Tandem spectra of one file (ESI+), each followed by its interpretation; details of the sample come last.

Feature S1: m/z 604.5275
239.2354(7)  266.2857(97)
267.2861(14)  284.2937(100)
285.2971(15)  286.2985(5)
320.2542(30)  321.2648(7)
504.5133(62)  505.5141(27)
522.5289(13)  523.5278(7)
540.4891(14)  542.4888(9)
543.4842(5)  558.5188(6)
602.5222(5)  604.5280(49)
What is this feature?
Likely formula C38H69NO4 ([M+H]+, ion C38H70NO4+). RT = 9.7 min.
Peaks:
- 266.2857 C18H36N+
- 284.2937 C18H38NO+
- 504.5133 C34H66NO+
- 522.5289 C34H68NO2+ (C4H2O2 lost)

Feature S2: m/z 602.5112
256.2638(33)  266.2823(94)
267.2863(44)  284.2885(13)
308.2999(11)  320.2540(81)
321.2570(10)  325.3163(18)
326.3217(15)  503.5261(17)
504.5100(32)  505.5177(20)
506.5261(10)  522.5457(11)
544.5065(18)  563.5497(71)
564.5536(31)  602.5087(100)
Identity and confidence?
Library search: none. No formula scored well. Losses from the precursor: HPO3 to 522.5457. RT = 9.3 min

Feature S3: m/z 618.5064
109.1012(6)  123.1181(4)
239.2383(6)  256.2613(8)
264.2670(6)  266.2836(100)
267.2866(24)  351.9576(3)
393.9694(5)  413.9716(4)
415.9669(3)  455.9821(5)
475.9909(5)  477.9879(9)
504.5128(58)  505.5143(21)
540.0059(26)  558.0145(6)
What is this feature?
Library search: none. Ranked ion formulas (unconfirmed): C38H68NO5+ (score 0.27, explains 46%). RT = 9.4 min

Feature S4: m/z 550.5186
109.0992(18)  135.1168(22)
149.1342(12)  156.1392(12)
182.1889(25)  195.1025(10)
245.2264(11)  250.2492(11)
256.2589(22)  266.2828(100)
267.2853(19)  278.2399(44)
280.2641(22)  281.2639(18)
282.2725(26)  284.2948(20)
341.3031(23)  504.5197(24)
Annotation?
Ion formula probably C35H68NO3+. RT = 9.1 min.
Peaks:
- 135.1168 C10H15+
- 149.1342 C11H17+
- 156.1392 C9H18NO+
- 195.1025 C11H15O3+
- 245.2264 C18H29+
- 266.2828 C18H36N+
- 280.2641 C18H34NO+
- 284.2948 C18H38NO+
- 341.3031 C21H41O3+
- 504.5197 C34H66NO+ (CH2O2 lost)

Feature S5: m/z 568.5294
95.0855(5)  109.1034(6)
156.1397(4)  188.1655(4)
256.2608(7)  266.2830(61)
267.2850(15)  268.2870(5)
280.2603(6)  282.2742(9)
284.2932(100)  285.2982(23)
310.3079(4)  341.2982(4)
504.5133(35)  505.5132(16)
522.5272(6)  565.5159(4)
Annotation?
Ion formula probably C35H70NO4+. Another ion of the same compound would help confirm this. RT = 9.1 min.
Peaks:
- 95.0855 C7H11+
- 188.1655 C10H22NO2+
- 266.2830 C18H36N+
- 284.2932 C18H38NO+
- 504.5133 C34H66NO+ (CH2O2 + H2O lost)
- 522.5272 C34H68NO2+ (CH2O2 lost)

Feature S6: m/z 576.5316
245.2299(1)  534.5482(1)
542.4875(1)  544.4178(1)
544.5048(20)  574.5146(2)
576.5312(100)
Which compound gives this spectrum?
Ion formula probably C35H71NNaO3+. Another ion of the same compound would help confirm this. RT = 9.7 min.
Peaks:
- 544.5048 C34H67NNaO2+ (CH4O lost)
- 576.5312 precursor

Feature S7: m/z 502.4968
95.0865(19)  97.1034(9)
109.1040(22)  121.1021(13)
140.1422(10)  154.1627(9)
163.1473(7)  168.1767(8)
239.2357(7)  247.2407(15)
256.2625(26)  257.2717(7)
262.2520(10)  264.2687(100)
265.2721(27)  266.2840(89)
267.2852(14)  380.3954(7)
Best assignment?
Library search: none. Ranked ion formulas (unconfirmed): C34H64NO+ (score 0.74, explains 68%). If C34H64NO+: fragment formulas: 266.2840 C18H36N+, 264.2687 C18H34N+, 262.2520 C18H32N+, 256.2625 C16H34NO+, 247.2407 C18H31+, 239.2357 C16H31O+, 168.1767 C11H22N+, 163.1473 C12H19+, 121.1021 C9H13+, 95.0865 C7H11+. RT = 9.2 min

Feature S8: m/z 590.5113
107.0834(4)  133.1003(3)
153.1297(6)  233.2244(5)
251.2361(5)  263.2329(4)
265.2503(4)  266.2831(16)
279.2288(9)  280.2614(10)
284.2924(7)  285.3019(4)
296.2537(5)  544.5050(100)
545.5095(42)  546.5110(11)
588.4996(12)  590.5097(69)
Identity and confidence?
Likely formula C35H69NO4 ([M+Na]+, ion C35H69NNaO4+). Another ion of the same compound would help confirm this. RT = 9.2 min.
Peaks:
- 266.2831 C18H36N+
- 279.2288 C16H32NaO2+
- 280.2614 C16H35NNaO+
- 544.5050 C34H67NNaO2+ (CH2O2 lost)
- 590.5097 precursor

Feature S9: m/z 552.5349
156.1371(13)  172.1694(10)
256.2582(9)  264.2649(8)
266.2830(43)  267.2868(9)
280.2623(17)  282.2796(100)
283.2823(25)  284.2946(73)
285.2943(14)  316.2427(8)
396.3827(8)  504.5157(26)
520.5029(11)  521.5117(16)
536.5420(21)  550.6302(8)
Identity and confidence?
Ion formula probably C35H70NO3+. RT = 9.6 min.
Peaks:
- 172.1694 C10H22NO+
- 266.2830 C18H36N+
- 280.2623 C18H34NO+
- 282.2796 C18H36NO+
- 284.2946 C18H38NO+
- 396.3827 C25H50NO2+
- 504.5157 C34H66NO+ (CH4O2 lost)

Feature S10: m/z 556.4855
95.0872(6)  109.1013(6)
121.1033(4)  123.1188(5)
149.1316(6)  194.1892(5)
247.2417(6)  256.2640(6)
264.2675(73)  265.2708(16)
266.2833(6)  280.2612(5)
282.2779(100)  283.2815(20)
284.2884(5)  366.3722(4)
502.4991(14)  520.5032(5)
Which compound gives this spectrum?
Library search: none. No formula scored well. Low-mass fragments fit 109.1013 C8H13+, 95.0872 C7H11+. RT = 9.4 min

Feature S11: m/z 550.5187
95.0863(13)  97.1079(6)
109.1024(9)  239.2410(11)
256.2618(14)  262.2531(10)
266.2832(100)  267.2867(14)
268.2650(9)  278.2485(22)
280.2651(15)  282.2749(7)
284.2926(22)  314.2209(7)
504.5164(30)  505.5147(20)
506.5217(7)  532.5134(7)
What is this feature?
Ion formula probably C35H68NO3+. RT = 9.1 min.
Peaks:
- 95.0863 C7H11+
- 109.1024 C8H13+
- 262.2531 C18H32N+
- 266.2832 C18H36N+
- 268.2650 C17H34NO+
- 278.2485 C18H32NO+
- 280.2651 C18H34NO+
- 504.5164 C34H66NO+ (CH2O2 lost)
- 532.5134 C35H66NO2+ (H2O lost)

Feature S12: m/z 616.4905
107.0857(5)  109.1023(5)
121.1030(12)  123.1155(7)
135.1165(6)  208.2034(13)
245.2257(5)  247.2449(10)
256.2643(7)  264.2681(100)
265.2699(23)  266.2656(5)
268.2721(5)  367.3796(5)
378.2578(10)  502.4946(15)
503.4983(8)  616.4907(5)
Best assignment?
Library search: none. No formula scored well. Low-mass fragments fit 121.1030 C9H13+, 109.1023 C8H13+, 107.0857 C8H11+. RT = 9.2 min

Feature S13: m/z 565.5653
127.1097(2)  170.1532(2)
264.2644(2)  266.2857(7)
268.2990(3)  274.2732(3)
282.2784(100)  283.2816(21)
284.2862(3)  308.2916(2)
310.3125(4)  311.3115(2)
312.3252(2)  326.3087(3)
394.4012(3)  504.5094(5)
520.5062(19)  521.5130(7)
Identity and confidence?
Ion formula probably C36H73N2O2+. This scan alone may not settle the call. RT = 9.6 min.
Peaks:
- 266.2857 C18H36N+
- 282.2784 C18H36NO+
- 310.3125 C20H40NO+
- 520.5062 C34H66NO2+ (C2H7N lost)

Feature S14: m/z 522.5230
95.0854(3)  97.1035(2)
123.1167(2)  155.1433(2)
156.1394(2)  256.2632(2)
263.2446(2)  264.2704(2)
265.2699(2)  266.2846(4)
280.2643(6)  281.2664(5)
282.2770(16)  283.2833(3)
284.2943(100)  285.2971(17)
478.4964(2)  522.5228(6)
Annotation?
Ion formula probably C34H68NO2+. RT = 9.1 min.
Peaks:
- 266.2846 C18H36N+
- 280.2643 C18H34NO+
- 284.2943 C18H38NO+
- 522.5228 precursor

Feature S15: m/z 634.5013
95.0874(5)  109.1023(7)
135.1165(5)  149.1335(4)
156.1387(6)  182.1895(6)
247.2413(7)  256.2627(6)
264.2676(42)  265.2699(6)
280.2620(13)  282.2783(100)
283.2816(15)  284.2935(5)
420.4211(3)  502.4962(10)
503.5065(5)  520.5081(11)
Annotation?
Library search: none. Ranked ion formulas (unconfirmed): C38H68NO6+ (score 0.40, explains 86%). Low-mass fragments fit 109.1023 C8H13+. RT = 9.2 min

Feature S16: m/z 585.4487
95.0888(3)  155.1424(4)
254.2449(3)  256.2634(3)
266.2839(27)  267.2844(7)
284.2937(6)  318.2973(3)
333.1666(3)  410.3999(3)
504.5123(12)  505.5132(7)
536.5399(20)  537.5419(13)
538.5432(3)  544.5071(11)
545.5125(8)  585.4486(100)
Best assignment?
Ion formula C35H62NaO5+; adduct and structure open. Another ion of the same compound would help confirm this. RT = 9.8 min

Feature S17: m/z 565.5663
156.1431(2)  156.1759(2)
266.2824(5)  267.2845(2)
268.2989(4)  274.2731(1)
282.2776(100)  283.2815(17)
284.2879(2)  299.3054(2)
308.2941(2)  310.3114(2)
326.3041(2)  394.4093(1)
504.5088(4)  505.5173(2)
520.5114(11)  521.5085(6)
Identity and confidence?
Ion formula probably C36H73N2O2+. RT = 9.6 min.
Peaks:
- 268.2989 C18H38N+
- 282.2776 C18H36NO+
- 520.5114 C34H66NO2+ (C2H7N lost)
- 521.5085 C33H65N2O2+ (C3H8 lost)

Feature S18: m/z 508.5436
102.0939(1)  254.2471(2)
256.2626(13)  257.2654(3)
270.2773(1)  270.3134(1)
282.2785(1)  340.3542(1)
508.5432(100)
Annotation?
[M+H]+ of C34H69NO; a weak lead is N-octadecylhexadecanamide, CCCCCCCCCCCCCCCCCCNC(=O)CCCCCCCCCCCCCCC or something close to it. RT = 9.7 min.
Structure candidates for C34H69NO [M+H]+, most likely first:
- 0.60 N-octadecylhexadecanamide, CCCCCCCCCCCCCCCCCCNC(=O)CCCCCCCCCCCCCCC
- 0.40 something else
Peaks:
- 254.2471 C16H32NO+
- 256.2626 C16H34NO+
- 282.2785 C18H36NO+
- 508.5432 precursor

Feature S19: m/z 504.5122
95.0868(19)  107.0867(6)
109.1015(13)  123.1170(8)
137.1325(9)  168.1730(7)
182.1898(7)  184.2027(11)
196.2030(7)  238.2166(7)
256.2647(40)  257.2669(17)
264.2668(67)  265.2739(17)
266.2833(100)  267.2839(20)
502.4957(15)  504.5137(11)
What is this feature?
Likely formula C34H65NO ([M+H]+, ion C34H66NO+). RT = 9.2 min.
Structure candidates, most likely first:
- 0.21 N-[(9Z,12Z)-octadeca-9,12-dienyl]hexadecanamide, CCCCCC=CCC=CCCCCCCCCNC(=O)CCCCCCCCCCCCCCC as [M+H]+
- 0.09 N-[(E,2S,3R)-3-hydroxyoctadec-4-en-2-yl]hexadecanamide, CCCCCCCCCCCCCC=CC(O)C(C)NC(=O)CCCCCCCCCCCCCCC as [M+H-H2O]+
- 0.70 something else
Peaks:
- 95.0868 C7H11+
- 107.0867 C8H11+
- 109.1015 C8H13+
- 123.1170 C9H15+
- 137.1325 C10H17+
- 182.1898 C12H24N+
- 238.2166 C15H28NO+
- 256.2647 C16H34NO+
- 266.2833 C18H36N+
- 504.5137 precursor

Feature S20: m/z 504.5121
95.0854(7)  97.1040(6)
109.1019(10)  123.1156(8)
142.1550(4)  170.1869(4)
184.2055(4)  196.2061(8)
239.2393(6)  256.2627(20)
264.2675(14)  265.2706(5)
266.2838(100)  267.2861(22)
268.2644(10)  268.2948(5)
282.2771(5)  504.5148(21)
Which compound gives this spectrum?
[M+H]+ of C34H65NO; a weak lead is N-[(9Z,12Z)-octadeca-9,12-dienyl]hexadecanamide, CCCCCC=CCC=CCCCCCCCCNC(=O)CCCCCCCCCCCCCCC or something close to it. RT = 9.4 min.
Structure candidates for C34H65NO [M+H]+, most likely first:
- 0.36 N-[(9Z,12Z)-octadeca-9,12-dienyl]hexadecanamide, CCCCCC=CCC=CCCCCCCCCNC(=O)CCCCCCCCCCCCCCC
- 0.64 something else
Peaks:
- 95.0854 C7H11+
- 109.1019 C8H13+
- 184.2055 C12H26N+
- 196.2061 C13H26N+
- 239.2393 C16H31O+
- 256.2627 C16H34NO+
- 264.2675 C18H34N+
- 266.2838 C18H36N+
- 268.2644 C17H34NO+
- 504.5148 precursor

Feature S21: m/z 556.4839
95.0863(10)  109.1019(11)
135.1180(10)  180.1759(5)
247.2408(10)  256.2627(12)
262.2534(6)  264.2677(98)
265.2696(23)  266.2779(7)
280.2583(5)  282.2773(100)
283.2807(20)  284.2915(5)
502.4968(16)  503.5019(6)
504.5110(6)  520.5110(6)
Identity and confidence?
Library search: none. No formula scored well. Low-mass fragments fit 135.1180 C10H15+, 109.1019 C8H13+, 95.0863 C7H11+. RT = 9.4 min

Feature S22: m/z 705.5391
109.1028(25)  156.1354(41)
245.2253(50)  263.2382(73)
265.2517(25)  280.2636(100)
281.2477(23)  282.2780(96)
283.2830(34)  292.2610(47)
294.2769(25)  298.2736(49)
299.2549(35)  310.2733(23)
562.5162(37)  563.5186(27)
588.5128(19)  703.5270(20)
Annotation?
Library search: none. No formula scored well. Low-mass fragments fit 109.1028 C8H13+. RT = 9.1 min

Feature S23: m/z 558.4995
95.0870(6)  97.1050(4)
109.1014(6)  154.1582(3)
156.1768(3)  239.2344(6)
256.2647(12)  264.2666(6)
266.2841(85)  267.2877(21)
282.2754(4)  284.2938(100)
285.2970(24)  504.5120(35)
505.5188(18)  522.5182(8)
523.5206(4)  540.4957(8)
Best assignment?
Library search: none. No formula scored well. Low-mass fragments fit 109.1014 C8H13+, 95.0870 C7H11+. RT = 9.6 min

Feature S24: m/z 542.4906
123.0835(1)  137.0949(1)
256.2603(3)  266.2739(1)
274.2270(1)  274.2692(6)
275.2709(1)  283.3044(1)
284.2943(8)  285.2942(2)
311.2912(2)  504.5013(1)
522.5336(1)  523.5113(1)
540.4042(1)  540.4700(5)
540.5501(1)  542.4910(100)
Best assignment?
Ion formula probably C34H65NNaO2+. Another ion of the same compound would help confirm this. RT = 9.5 min

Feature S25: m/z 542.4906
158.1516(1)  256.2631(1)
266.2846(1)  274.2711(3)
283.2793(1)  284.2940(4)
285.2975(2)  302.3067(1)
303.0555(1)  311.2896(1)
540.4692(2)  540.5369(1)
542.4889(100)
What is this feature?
Ion formula probably C34H65NNaO2+. Another ion of the same compound would help confirm this. RT = 9.6 min

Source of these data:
Sample origin: Bacillus subtilis
MS platform: maXis
Study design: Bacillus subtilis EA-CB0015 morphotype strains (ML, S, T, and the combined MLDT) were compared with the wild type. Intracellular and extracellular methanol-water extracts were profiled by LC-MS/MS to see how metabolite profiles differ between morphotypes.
Run type: standard
Strain: EA-CB0015
Dataset: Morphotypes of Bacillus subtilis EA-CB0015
